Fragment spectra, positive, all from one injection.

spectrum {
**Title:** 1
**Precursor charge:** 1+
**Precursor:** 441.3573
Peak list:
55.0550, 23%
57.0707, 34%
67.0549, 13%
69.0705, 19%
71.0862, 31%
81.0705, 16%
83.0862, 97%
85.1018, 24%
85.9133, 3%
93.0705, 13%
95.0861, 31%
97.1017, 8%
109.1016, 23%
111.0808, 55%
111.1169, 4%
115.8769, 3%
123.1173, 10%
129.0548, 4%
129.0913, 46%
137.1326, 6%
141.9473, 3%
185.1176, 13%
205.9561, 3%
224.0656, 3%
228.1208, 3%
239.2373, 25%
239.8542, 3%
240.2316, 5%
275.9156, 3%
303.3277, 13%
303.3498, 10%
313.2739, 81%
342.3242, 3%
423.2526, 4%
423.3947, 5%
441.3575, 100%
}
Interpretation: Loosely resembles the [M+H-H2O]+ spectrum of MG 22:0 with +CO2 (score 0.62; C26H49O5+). Ranked ion formulas (unconfirmed): C26H49O5+ (83% of fragment height). If right, neutral C26H48O5, [M+H]+. Assuming C26H49O5+: fragments: 313.2739 C19H37O3+, 239.2373 C16H31O+, 185.1176 C10H17O3+, 137.1326 C10H17+, 129.0913 C7H13O2+, 129.0548 C6H9O3+, 123.1173 C9H15+, 111.0808 C7H11O+, 109.1016 C8H13+, 97.1017 C7H13+, 95.0861 C7H11+, 93.0705 C7H9+, 85.1018 C6H13+, 83.0862 C6H11+, 81.0705 C6H9+, 71.0862 C5H11+, 69.0705 C5H9+, 67.0549 C5H7+, 57.0707 C4H9+, 55.0550 C4H7+. It comes off at 12.7 min.

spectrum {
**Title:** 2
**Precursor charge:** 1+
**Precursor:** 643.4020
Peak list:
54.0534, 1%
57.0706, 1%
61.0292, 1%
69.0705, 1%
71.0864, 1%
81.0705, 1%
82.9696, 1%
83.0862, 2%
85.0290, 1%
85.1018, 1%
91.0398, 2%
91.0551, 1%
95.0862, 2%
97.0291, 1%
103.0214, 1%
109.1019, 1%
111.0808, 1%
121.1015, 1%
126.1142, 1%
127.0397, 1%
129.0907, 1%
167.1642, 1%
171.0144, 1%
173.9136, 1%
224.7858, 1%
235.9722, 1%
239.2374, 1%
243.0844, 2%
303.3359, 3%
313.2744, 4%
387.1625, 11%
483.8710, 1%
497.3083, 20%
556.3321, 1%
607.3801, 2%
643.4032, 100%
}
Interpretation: Ranked ion formulas (unconfirmed): C32H60NaO11+ (75% of fragment height). By mass alone: 127.0397 C6H7O3+, 121.1015 C9H13+, 109.1019 C8H13+, 97.0291 C5H5O2+, 95.0862 C7H11+, 85.0290 C4H5O2+, 83.0862 C6H11+, 81.0705 C6H9+, 69.0705 C5H9+. It comes off at 12.7 min.

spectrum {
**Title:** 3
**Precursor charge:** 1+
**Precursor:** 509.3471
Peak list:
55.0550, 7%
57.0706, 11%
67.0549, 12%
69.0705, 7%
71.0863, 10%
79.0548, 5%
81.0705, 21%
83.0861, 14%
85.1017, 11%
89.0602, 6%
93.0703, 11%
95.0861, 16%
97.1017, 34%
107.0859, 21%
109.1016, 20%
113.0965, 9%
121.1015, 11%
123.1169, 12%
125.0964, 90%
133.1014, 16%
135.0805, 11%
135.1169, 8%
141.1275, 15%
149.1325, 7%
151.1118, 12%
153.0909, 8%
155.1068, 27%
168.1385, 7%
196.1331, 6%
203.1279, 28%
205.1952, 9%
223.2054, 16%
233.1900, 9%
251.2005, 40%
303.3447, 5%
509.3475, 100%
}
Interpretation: Tentative composition C29H49O7+. Estimated probability 0.61. It comes off at 12.8 min.
Peak assignments: 509.3475 = C29H49O7+ (precursor); 251.2005 = C16H27O2+; 233.1900 = C16H25O+; 223.2054 = C15H27O+; 205.1952 = C15H25+; 203.1279 = C10H19O4+; 155.1068 = C9H15O2+; 153.0909 = C9H13O2+; 151.1118 = C10H15O+; 149.1325 = C11H17+; 141.1275 = C9H17O+; 135.1169 = C10H15+; 135.0805 = C9H11O+; 133.1014 = C10H13+; 125.0964 = C8H13O+; 123.1169 = C9H15+; 121.1015 = C9H13+; 113.0965 = C7H13O+; 109.1016 = C8H13+; 107.0859 = C8H11+; 97.1017 = C7H13+; 95.0861 = C7H11+; 93.0703 = C7H9+; 85.1017 = C6H13+; 83.0861 = C6H11+; 81.0705 = C6H9+; 79.0548 = C6H7+; 71.0863 = C5H11+; 69.0705 = C5H9+; 67.0549 = C5H7+; 57.0706 = C4H9+; 55.0550 = C4H7+

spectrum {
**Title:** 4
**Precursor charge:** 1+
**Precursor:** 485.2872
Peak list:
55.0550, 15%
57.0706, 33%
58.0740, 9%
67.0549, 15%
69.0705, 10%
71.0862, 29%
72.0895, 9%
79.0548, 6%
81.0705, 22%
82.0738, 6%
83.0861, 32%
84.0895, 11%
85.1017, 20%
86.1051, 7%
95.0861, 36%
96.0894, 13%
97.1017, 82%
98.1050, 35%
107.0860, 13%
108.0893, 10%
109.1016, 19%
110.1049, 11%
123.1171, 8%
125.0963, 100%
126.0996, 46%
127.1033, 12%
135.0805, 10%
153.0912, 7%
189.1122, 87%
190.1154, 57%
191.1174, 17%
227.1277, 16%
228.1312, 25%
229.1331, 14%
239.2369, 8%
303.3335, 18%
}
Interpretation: By mass alone: 135.0805 C9H11O+, 125.0963 C8H13O+, 123.1171 C9H15+, 109.1016 C8H13+, 107.0860 C8H11+, 97.1017 C7H13+, 95.0861 C7H11+, 85.1017 C6H13+, 83.0861 C6H11+, 81.0705 C6H9+, 79.0548 C6H7+, 71.0862 C5H11+, 69.0705 C5H9+, 67.0549 C5H7+. It comes off at 12.8 min.

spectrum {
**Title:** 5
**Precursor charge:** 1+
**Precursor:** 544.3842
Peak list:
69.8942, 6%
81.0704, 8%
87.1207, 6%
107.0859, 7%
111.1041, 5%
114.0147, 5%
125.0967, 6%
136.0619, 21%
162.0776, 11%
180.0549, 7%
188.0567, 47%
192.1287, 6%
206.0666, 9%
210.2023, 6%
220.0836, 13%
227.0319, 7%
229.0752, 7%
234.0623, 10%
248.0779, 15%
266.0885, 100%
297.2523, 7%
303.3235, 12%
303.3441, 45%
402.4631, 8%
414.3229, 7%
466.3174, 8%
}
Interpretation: By mass alone: 162.0776 C7H8N5+, 136.0619 C5H6N5+, 125.0967 C8H13O+, 107.0859 C8H11+, 81.0704 C6H9+. Possible markers: 136.0619 (protonated adenine). It comes off at 12.8 min.

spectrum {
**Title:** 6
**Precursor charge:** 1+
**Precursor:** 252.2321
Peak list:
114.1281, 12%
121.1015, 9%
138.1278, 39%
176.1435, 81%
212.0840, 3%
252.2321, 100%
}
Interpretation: Tentative composition C16H30NO+. It comes off at 13.0 min.

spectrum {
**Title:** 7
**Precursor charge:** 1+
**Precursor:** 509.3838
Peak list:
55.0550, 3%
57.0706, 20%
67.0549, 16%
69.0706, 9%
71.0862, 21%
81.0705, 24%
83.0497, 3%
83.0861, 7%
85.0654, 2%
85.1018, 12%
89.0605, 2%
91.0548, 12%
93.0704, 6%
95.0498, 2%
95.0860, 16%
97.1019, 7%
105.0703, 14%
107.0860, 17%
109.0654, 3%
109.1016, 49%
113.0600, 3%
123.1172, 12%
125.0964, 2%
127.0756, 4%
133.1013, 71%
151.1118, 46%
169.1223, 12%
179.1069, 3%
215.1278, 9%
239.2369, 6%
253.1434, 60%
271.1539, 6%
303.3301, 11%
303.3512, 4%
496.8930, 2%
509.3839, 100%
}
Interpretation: Ion C30H53O6+, likely [M+H]+ of C30H52O6; structure open. Estimated probability 0.81. It comes off at 13.1 min.
Peak assignments: 509.3839 = C30H53O6+ (precursor); 271.1539 = C14H23O5+; 253.1434 = C14H21O4+; 239.2369 = C16H31O+; 215.1278 = C11H19O4+; 179.1069 = C11H15O2+; 169.1223 = C10H17O2+; 151.1118 = C10H15O+; 133.1013 = C10H13+; 127.0756 = C7H11O2+; 123.1172 = C9H15+; 109.1016 = C8H13+; 107.0860 = C8H11+; 105.0703 = C8H9+; 97.1019 = C7H13+; 95.0860 = C7H11+; 93.0704 = C7H9+; 91.0548 = C7H7+; 85.1018 = C6H13+; 83.0861 = C6H11+; 83.0497 = C5H7O+; 81.0705 = C6H9+; 71.0862 = C5H11+; 69.0706 = C5H9+; 67.0549 = C5H7+; 57.0706 = C4H9+; 55.0550 = C4H7+

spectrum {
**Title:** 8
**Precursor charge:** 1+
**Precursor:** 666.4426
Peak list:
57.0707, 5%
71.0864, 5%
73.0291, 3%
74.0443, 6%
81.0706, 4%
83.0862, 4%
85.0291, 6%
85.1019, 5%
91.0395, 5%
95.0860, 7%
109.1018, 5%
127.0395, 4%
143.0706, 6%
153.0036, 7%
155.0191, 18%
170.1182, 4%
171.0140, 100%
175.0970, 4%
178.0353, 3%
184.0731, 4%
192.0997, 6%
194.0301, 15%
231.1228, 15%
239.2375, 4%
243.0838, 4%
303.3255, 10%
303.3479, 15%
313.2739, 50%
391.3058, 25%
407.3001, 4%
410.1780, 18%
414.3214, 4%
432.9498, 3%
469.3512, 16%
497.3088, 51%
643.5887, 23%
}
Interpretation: By mass alone: 143.0706 C7H11O3+, 95.0860 C7H11+, 91.0395 C3H7O3+, 85.0291 C4H5O2+. It comes off at 13.2 min.

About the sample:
Listed for the study as a whole: Synechococcus, environmental samples
Instrument: Orbitrap QExactive HF
Study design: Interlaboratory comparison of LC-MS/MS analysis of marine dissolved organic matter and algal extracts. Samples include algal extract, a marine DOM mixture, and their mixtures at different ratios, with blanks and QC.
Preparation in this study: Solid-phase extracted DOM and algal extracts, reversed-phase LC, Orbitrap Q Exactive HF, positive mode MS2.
This injection: material: algal extract
Title: DOM Interlab-LCMS 2021 - lab15
